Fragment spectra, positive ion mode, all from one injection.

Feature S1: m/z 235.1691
57.0705 184 C4H9+ (loss of C11H14O2)
81.0701 66 C6H9+ (loss of C9H14O2)
88.0221 57
179.1067 207 C11H15O2+ (loss of C4H8)
235.1691 999 precursor
Interpretation: [M+H]+ of C15H22O2; a weak lead is 3,5-Ditert-butyl-4-hydroxybenzaldehyde, CC(C)(C)c1cc(C=O)cc(C(C)(C)C)c1O or something close to it. Estimated probability 0.52. Retention 0.3 min.
Chance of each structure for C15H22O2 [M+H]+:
- 3,5-Ditert-butyl-4-hydroxybenzaldehyde, CC(C)(C)c1cc(C=O)cc(C(C)(C)C)c1O (41%)
- 3,5-Di-tert-butylsalicylaldehyde, CC(C)(C)c1cc(C=O)c(O)c(C(C)(C)C)c1 (8%)
- none of these (51%)

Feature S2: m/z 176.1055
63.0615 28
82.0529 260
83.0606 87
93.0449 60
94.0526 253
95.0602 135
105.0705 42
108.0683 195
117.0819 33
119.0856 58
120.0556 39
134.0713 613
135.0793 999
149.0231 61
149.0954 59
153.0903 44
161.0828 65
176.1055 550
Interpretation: By mass alone: 134.0713 C7H8N3+, 119.0856 C9H11+. Retention 0.3 min.

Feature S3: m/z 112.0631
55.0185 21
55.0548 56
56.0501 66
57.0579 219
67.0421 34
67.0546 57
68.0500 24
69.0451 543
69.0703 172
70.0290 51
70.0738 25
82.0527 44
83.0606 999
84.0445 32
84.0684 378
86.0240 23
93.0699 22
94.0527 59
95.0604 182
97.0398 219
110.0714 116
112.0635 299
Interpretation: Mass differences fit CO to 84.0684. By mass alone: 97.0398 C4H5N2O+, 95.0604 C5H7N2+, 83.0606 C4H7N2+, 70.0290 C3H4NO+, 69.0451 C3H5N2+, 67.0546 C5H7+, 56.0501 C3H6N+, 55.0548 C4H7+. Retention 0.3 min.

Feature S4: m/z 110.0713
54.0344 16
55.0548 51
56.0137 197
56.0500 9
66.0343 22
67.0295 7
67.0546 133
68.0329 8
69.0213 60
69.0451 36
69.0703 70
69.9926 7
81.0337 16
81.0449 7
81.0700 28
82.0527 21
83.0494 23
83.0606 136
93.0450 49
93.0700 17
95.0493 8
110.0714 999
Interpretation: C5H8N3+; most likely C5H7N3 as [M+H]+. No structure assigned. Retention 0.3 min.

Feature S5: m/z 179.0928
55.0185 37
67.0546 20
68.0498 24
77.9829 18
95.0605 284 C5H7N2+ (loss of C3H4N2O)
95.0858 36
105.0700 21
107.0846 16
109.0647 16
109.1012 65
110.0715 22
119.0494 109
119.0859 26
123.1170 38
133.0649 22
133.1013 28
137.0823 999 C6H9N4+ (loss of C2H2O)
147.0441 154
161.0600 70
161.0824 66 C8H9N4+ (loss of H2O)
161.1319 17
179.0927 183 precursor
Interpretation: C8H11N4O+; most likely C8H10N4O as [M+H]+. No structure assigned. This scan alone may not settle the call. Estimated probability 0.85. Retention 0.3 min.

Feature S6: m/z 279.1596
57.0704 206 C4H9+
69.0704 58 C5H9+
77.0487 39
81.0701 102 C6H9+ (loss of C10H14O4)
92.1127 44
95.0854 88 C7H11+ (loss of C9H12O4)
109.1015 60 C8H13+ (loss of C8H10O4)
149.0235 999 C8H5O3+ (loss of C8H18O)
237.1646 86
251.9917 45
Interpretation: C16H23O4+; most likely C16H22O4 as [M+H]+. No structure assigned. Likely class: Benzene and substituted derivatives. Estimated probability 0.97. Retention 0.4 min.
Chance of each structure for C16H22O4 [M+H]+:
- Dibutyl phthalate, CCCCOC(=O)c1ccccc1C(=O)OCCCC (30%)
- Diisobutyl phthalate, CC(C)COC(=O)c1ccccc1C(=O)OCC(C)C (8%)
- none of these (62%)

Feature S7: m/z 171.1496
55.0548 263 C4H7+ (loss of C5H12N2O)
57.0340 34
57.0704 48 C4H9+ (loss of C5H10N2O)
67.0547 38 C5H7+ (loss of C4H12N2O)
69.0704 270 C5H9+ (loss of C4H10N2O)
72.0447 551 C3H6NO+ (loss of C6H13N)
79.0546 38 C6H7+ (loss of C3H12N2O)
81.0701 47 C6H9+ (loss of C3H10N2O)
83.0492 41 C5H7O+ (loss of C4H12N2)
83.0858 381 C6H11+ (loss of C3H8N2O)
89.0711 865 C3H9N2O+ (loss of C6H10)
93.0699 53 C7H9+ (loss of C2H10N2O)
97.0653 34
97.1012 212 C7H13+ (loss of C2H6N2O)
107.0858 90 C8H11+ (loss of CH8N2O)
109.1014 42 C8H13+ (loss of CH6N2O)
111.0442 90
135.1170 105
139.0391 207
153.0913 42
153.1274 40
171.1495 999 precursor
Interpretation: [M+H]+ of C9H18N2O; best candidate, uncertain: 3-Cyclohexyl-1,1-dimethylurea, CN(C)C(=O)NC1CCCCC1. Estimated probability 0.59. Retention 0.4 min.
Chance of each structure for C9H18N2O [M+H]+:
- 3-Cyclohexyl-1,1-dimethylurea, CN(C)C(=O)NC1CCCCC1 (59%)
- none of these (41%)

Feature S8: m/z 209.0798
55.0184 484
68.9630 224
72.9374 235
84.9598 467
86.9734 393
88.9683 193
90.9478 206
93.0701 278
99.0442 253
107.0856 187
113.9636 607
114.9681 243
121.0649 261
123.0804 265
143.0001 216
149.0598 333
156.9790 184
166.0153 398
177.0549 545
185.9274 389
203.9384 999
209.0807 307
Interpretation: Ion formula C11H13O4+; adduct and structure open. This scan alone may not settle the call. Retention 0.5 min.

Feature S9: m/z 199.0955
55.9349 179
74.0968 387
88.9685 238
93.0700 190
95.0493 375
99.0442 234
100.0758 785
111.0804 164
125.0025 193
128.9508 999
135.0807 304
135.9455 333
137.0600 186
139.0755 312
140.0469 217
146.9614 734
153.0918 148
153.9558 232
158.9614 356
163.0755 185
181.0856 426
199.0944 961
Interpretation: Mass differences fit H2O to 181.0856, 2 H2O to 163.0755, C2H4O2 to 139.0755, CH2O2 + H2O to 135.0807. By mass alone: 153.0918 C9H13O2+, 135.0807 C9H11O+, 93.0700 C7H9+. Retention 0.5 min.

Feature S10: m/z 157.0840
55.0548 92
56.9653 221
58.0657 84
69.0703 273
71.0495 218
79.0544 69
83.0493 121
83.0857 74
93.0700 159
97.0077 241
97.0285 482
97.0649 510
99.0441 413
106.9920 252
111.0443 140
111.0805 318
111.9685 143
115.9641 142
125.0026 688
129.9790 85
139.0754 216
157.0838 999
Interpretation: Best ion formula, uncertain: C6H14NaO3+. Retention 0.6 min.

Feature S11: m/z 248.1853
84.9598 362
85.0649 630 C5H9O+ (loss of C7H17NO3)
95.0856 110 C7H11+ (loss of C5H15NO4)
101.0598 113 C5H9O2+ (loss of C7H17NO2)
109.0650 450 C7H9O+ (loss of C5H17NO3)
121.1012 108
124.0870 115
125.0961 124
127.0757 459 C7H11O2+ (loss of C5H15NO2)
155.1068 630 C9H15O2+ (loss of C3H11NO2)
167.1068 999 C10H15O2+ (loss of C2H11NO2)
185.1177 693 C10H17O3+ (loss of C2H9NO)
191.0597 117
192.9113 297
195.1018 133
201.0433 122
207.0616 164
210.9214 164
215.0903 593
219.0541 301
219.0902 137
224.9281 362
Interpretation: C12H26NO4+; most likely C12H22O4 as [M+NH4]+. No structure assigned. Estimated probability 0.85. Retention 0.6 min.

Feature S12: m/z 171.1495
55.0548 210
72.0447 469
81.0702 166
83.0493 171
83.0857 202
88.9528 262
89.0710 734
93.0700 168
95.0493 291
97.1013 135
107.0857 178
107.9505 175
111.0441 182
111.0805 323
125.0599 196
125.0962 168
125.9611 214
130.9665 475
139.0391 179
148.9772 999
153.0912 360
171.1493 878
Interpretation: Ion formula C9H19N2O+; adduct and structure open. This scan alone may not settle the call. Retention 0.7 min.

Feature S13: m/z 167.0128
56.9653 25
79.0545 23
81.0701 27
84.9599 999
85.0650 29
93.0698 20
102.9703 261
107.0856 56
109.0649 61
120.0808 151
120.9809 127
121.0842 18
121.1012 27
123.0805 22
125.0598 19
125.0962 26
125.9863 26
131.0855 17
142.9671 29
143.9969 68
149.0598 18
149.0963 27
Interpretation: Reads as calcium adduct ion (CaC5H7N2O2+). This scan alone may not settle the call. Estimated probability 0.84. Retention 0.7 min.

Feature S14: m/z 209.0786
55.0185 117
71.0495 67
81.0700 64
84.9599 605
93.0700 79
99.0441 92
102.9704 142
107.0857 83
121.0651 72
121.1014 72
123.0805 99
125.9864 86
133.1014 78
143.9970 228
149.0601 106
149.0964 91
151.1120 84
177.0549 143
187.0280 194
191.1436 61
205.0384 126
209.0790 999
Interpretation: Ion formula C9H14NaO4+; adduct and structure open. This ion alone may not settle the call. Retention 0.7 min.

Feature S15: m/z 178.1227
55.0183 16
58.0656 179 C3H8N+ (loss of C8H8O)
59.0735 18
81.0701 27 C6H9+ (loss of C5H7NO)
91.0543 116 C7H7+ (loss of C4H9NO)
95.0856 23 C7H11+ (loss of C4H5NO)
97.0649 352 C6H9O+ (loss of C5H7N)
98.0683 39
113.9637 22
119.0492 443 C8H7O+ (loss of C3H9N)
123.0805 31
128.9508 19
131.9745 33
136.0760 16
141.0910 234
142.0946 37
146.9616 21
147.0440 17
149.0233 15
160.0762 20
172.9522 34
178.1227 999 precursor
Interpretation: [M]+ of C11H16NO; best candidate, uncertain: trimethyl(phenacyl)azanium, C[N+](C)(C)CC(=O)c1ccccc1. Estimated probability 0.69. Retention 0.8 min.
Chance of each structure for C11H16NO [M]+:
- trimethyl(phenacyl)azanium, C[N+](C)(C)CC(=O)c1ccccc1 (69%)
- none of these (31%)

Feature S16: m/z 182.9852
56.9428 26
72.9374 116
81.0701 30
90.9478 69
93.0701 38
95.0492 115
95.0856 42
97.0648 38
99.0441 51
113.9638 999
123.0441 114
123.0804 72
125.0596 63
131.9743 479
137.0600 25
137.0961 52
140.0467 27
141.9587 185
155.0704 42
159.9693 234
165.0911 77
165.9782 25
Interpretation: Reads as iron adduct ion (FeC5H7N2O2+). This scan alone may not settle the call. Estimated probability 0.92. Retention 0.8 min.

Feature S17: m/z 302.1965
62.0606 54 C2H8NO+
81.0702 71 C6H9+
84.0810 39
102.0914 999 C5H12NO+
123.0443 16
123.1169 256 C9H15+ (loss of C6H13NO5)
124.1201 12
128.1073 39
151.0394 86 C8H7O3+ (loss of C7H21NO2)
189.0434 12
215.0585 23
233.0695 16
237.9077 10
261.0653 12
302.1959 610 precursor
Interpretation: [M+H]+ of C15H27NO5; best candidate, uncertain: CC1(C)CC(OC(=O)CCC(=O)O)CC(C)(C)N1CCO. Estimated probability 0.64. Retention 0.8 min.
Chance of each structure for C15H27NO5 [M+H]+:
- CC1(C)CC(OC(=O)CCC(=O)O)CC(C)(C)N1CCO (64%)
- CC1(C)CC(O)CC(C)(C)N1CCOC(=O)CCC(=O)O (5%)
- CCON1C(C)(C)CC(OC(=O)CCC(=O)O)CC1(C)C (4%)
- CC(O)N1C(C)(C)CC(OC(=O)CCC(=O)O)CC1(C)C (3%)
- none of these (24%)

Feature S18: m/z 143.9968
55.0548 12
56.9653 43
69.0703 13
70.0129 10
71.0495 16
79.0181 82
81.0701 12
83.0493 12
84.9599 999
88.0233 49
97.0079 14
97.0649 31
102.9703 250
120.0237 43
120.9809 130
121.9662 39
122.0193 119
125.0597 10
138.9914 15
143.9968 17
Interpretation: Likely inorganic or metal-containing ion. Estimated probability 0.80. Retention 0.8 min.

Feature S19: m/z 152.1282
56.9653 52
59.0496 70 C3H7O+ (loss of C3H11NO2)
73.0651 999 C4H9O+ (loss of C2H9NO2)
79.0544 41
81.0702 56 C6H9+ (loss of H9NO3)
88.0233 42
89.0598 344 C4H9O2+ (loss of C2H9NO)
91.0541 44
93.0700 77
95.0492 99
107.0606 39
107.0856 75
109.0649 66
111.0442 322
111.0804 78
111.9684 76
117.0912 82 C6H13O2+ (loss of H2O + NH3)
123.0805 52
125.0598 203
129.9787 45
135.0803 49
135.1017 240 C6H15O3+ (loss of NH3)
Interpretation: [M+NH4]+ of C6H14O3; best candidate, uncertain: 2-(2-Ethoxyethoxy)ethanol, CCOCCOCCO. Estimated probability 0.64. Retention 0.8 min.
Chance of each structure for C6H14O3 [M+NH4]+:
- 2-(2-Ethoxyethoxy)ethanol, CCOCCOCCO (64%)
- none of these (36%)

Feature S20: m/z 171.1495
55.0548 257 C4H7+ (loss of C5H12N2O)
72.0447 552 C3H6NO+ (loss of C6H13N)
81.0701 133 C6H9+ (loss of C3H10N2O)
83.0858 294 C6H11+ (loss of C3H8N2O)
84.9599 232
88.9527 316
89.0710 920 C3H9N2O+ (loss of C6H10)
93.0698 150 C7H9+ (loss of C2H10N2O)
97.0648 148 C6H9O+ (loss of C3H10N2)
97.1012 187 C7H13+ (loss of C2H6N2O)
107.0857 183 C8H11+ (loss of CH8N2O)
107.9505 158
111.0442 222
111.0804 230 C7H11O+ (loss of C2H8N2)
125.0602 136
125.0962 167
125.9610 196
130.9664 420
139.0392 193
148.9771 968
153.0911 229
171.1493 999 precursor
Interpretation: C9H19N2O+; most likely C9H18N2O as [M+H]+. No structure assigned. This scan alone may not settle the call. Estimated probability 0.82. Retention 0.8 min.
Chance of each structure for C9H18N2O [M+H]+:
- 3-Cyclohexyl-1,1-dimethylurea, CN(C)C(=O)NC1CCCCC1 (19%)
- none of these (81%)

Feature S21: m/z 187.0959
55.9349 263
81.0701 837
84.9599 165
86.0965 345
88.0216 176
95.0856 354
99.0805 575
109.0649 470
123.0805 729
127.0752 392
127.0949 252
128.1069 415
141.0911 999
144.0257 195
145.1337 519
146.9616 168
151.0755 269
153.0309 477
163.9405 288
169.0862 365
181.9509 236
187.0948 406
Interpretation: Mass differences fit H2O to 169.0862, 2 H2O to 151.0755, CH2O2 to 141.0911, C2H4O2 to 127.0752. By mass alone: 95.0856 C7H11+, 81.0701 C6H9+. Retention 0.8 min.

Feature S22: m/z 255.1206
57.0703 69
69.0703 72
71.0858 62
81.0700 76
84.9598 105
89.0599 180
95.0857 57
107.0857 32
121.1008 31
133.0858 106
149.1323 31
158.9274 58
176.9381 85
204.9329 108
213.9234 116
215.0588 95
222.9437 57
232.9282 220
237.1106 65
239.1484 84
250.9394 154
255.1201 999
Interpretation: C11H20NaO5+; most likely C11H20O5 as [M+Na]+. No structure assigned. Retention 0.9 min.

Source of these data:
Organism: Homo sapiens
Mass spectrometer: Q Exactive
Preparation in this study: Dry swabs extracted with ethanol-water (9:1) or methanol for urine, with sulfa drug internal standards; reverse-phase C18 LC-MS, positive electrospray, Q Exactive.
Clinical group: healthy
Extract: ethanol-water (9:1)
Material: oral cavity
Method: C18 positive ESI, Q Exactive
Title: Amerindians UrbanizationGradient
Repository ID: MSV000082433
